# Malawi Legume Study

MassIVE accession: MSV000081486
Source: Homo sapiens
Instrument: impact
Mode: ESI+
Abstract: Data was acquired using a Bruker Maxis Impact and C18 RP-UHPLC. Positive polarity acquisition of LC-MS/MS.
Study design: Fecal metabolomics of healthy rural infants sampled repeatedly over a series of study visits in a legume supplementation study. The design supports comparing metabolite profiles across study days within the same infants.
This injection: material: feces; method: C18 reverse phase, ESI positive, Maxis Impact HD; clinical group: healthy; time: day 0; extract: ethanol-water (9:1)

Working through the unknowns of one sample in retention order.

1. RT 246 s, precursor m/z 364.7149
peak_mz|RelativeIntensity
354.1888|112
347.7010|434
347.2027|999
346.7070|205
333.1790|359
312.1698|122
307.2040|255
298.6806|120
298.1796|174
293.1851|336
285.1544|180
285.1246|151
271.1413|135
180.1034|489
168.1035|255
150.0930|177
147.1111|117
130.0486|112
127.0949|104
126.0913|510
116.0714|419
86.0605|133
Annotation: Mass differences fit H2O to 346.7070. Fragments with one fitting formula: 150.0930 C9H12NO+, 116.0714 C5H10NO2+, 86.0605 C4H8NO+. No formula scored well. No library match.

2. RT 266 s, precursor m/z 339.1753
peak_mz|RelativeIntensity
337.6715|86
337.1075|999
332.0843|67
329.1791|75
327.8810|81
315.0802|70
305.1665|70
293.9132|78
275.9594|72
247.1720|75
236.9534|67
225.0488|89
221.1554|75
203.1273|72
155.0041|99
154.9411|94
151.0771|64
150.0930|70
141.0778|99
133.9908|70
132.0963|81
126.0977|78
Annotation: Fragments with one fitting formula: 151.0771 C9H11O2+, 150.0930 C9H12NO+. No formula scored well. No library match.

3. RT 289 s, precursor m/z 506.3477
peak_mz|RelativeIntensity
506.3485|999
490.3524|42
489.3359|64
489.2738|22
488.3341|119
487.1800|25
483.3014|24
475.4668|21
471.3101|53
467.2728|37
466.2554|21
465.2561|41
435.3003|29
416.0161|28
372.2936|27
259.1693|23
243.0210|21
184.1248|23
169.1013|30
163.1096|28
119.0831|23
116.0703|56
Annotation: Ion formula probably C29H48NO6+.
